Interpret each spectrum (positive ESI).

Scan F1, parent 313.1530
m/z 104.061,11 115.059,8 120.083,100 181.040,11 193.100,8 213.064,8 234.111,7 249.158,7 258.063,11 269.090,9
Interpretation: Ion C18H21N2O3+, likely [M+H]+ of C18H20N2O3; structure open. Much of the strong signal is not assigned to this ion. Eluted at 184 s.

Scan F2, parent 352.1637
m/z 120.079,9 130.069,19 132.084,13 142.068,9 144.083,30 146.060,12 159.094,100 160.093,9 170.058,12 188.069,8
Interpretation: Ion formula C20H22N3O3+; adduct and structure open. Much of the strong signal is not assigned to this ion. Eluted at 198 s.

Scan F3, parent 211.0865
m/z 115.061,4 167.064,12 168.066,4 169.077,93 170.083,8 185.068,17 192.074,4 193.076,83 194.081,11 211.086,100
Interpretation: [M+H]+ of C13H10N2O, probably 1-acetyl beta carboline, CC(=O)c1nccc2c1[nH]c1ccccc12. (p = 0.71). Eluted at 272 s.
Structure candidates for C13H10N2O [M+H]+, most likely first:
1-acetyl beta carboline, CC(=O)c1nccc2c1[nH]c1ccccc12 (71%)
1-(9H-pyrido[3,4-b]indol-4-yl)ethanone, CC(=O)c1cncc2[nH]c3ccccc3c12 (5%)
not listed (24%)
Peak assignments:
211.086: C13H11N2O+ precursor
193.076: C13H9N2+ (H2O lost)
169.077: C11H9N2+ (C2H2O lost)

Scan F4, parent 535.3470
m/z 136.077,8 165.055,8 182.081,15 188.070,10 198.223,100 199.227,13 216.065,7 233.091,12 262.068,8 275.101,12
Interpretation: Best ion formula, uncertain: C28H47N4O6+. (p = 0.58). Eluted at 286 s.
Peak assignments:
233.091: C12H13N2O3+
198.223: C13H28N+
182.081: C9H12NO3+
165.055: C9H9O3+
136.077: C8H10NO+

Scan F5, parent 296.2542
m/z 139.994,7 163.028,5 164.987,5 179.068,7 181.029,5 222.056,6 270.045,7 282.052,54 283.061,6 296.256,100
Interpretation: Ion formula C16H35NNaO2+; adduct and structure open. This ion alone may not settle the call. Eluted at 291 s.

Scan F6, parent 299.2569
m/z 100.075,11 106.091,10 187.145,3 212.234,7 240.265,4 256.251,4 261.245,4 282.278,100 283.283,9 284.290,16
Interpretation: Best ion formula, uncertain: C18H35O3+. The call may need more than this one scan. Much of the strong signal is not assigned to this ion. Eluted at 337 s.

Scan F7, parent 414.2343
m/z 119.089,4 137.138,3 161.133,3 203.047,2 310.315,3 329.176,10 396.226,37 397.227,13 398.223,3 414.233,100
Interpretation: Precursor loses H2O to 396.226. Low-mass fragments fit 161.133 C12H17+. Eluted at 344 s.

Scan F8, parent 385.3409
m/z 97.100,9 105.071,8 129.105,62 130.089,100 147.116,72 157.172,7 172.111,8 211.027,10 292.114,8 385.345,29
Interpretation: Low-mass fragments fit 105.071 C8H9+, 97.100 C7H13+. Eluted at 346 s.

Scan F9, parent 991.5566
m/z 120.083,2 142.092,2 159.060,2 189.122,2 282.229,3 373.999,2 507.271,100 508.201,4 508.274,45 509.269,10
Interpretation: Tentatively CCCc1ccc(C2OC(C(O)CO)C3OC(c4ccc(CCC)cc4)OC(CCC)C3O2)cc1 (C29H40O6, [2M+Na]+). This ion alone may not settle the call. (p = 0.63). Eluted at 394 s.

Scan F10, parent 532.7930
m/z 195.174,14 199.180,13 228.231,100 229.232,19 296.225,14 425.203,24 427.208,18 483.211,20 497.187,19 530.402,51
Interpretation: Not annotated. Eluted at 442 s.

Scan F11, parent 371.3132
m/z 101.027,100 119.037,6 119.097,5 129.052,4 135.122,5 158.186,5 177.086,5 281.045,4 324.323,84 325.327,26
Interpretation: Best ion formula, uncertain: C22H43O4+. This ion alone may not settle the call. Much of the strong signal is not assigned to this ion. Eluted at 507 s.

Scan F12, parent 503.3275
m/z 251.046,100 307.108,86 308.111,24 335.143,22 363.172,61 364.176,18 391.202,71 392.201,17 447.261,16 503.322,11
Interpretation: Tentatively bis(2,4-ditert-butylphenyl) ethyl phosphate, CCOP(=O)(Oc1ccc(C(C)(C)C)cc1C(C)(C)C)Oc1ccc(C(C)(C)C)cc1C(C)(C)C (C30H47O4P, [M+H]+). Class: Organic phosphoric acids and derivatives. A better scan would help confirm this. (p = 0.60). Eluted at 522 s.
Structure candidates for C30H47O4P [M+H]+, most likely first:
bis(2,4-ditert-butylphenyl) ethyl phosphate, CCOP(=O)(Oc1ccc(C(C)(C)C)cc1C(C)(C)C)Oc1ccc(C(C)(C)C)cc1C(C)(C)C (60%)
not listed (40%)
Peak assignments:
391.202: C22H32O4P+ (C8H16 lost)
363.172: C20H28O4P+ (C10H20 lost)
335.143: C18H24O4P+ (C12H24 lost)
307.108: C16H20O4P+ (C14H28 lost)
251.046: C12H12O4P+

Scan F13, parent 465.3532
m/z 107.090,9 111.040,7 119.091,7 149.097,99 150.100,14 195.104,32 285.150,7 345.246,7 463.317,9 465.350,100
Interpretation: Unassigned. Eluted at 558 s.

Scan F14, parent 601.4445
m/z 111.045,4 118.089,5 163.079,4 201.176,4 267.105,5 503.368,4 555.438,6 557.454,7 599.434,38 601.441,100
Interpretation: Precursor loses CO2 to 557.454, CH2O2 to 555.438. Eluted at 565 s.

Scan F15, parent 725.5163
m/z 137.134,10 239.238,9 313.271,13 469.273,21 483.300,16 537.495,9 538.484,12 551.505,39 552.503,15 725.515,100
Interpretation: Low-mass fragments fit 137.134 C10H17+. Eluted at 570 s.

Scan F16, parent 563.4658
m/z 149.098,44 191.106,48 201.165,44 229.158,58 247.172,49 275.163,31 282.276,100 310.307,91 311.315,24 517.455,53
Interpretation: Ion formula C35H63O5+; adduct and structure open. A better scan would help confirm this. Eluted at 584 s.

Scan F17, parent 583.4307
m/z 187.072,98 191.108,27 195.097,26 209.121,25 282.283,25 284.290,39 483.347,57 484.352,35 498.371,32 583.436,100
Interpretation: Best ion formula, uncertain: C35H60NaO5+. This ion alone may not settle the call. Eluted at 606 s.

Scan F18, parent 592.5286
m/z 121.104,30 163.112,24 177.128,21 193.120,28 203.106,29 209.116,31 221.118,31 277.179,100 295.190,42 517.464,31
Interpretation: Best ion formula, uncertain: C37H70NO4+. (p = 0.55). Eluted at 630 s.
Peak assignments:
517.464: C34H61O3+ (C3H9NO lost)
295.190: C17H27O4+
277.179: C17H25O3+
221.118: C13H17O3+
209.116: C12H17O3+
203.106: C13H15O2+
177.128: C12H17O+
163.112: C11H15O+

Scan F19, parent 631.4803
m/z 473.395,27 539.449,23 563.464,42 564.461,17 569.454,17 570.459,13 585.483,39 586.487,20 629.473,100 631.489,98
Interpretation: Formula candidates: C34H68N2O6P+, score 0.33. Eluted at 631 s.

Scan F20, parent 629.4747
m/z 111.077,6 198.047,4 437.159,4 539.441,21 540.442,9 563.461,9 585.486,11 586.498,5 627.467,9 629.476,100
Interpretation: Precursor loses CO2 to 585.486. Eluted at 635 s.

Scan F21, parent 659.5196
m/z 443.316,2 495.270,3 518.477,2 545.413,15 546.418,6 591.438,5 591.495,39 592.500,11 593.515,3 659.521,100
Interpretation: Formula candidates: C36H71N2O8+, score 0.09. Eluted at 658 s.

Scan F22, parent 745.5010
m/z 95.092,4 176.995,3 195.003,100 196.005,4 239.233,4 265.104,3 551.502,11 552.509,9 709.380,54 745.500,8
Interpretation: Ion C38H75NaO10P+, likely [M+Na]+ of C38H75O10P; structure open. Class: Glycerophospholipids. (p = 0.81). Eluted at 698 s.
Peak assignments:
745.500: C38H75NaO10P+ precursor
195.003: C3H9NaO6P+

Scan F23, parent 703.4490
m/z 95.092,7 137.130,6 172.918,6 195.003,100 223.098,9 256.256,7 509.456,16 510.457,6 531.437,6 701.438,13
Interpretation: Best ion formula, uncertain: C35H69NaO10P+. Class: Glycerophospholipids. (p = 0.65). Eluted at 721 s.
Peak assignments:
223.098: C12H15O4+
195.003: C3H9NaO6P+

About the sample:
Species: Bacillus subtilis
Instrument: maXis
Study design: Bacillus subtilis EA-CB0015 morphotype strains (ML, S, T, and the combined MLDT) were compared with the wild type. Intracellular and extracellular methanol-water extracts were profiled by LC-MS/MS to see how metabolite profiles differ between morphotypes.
Run details: strain: EA-CB0015; genotype: morphotype T
Dataset: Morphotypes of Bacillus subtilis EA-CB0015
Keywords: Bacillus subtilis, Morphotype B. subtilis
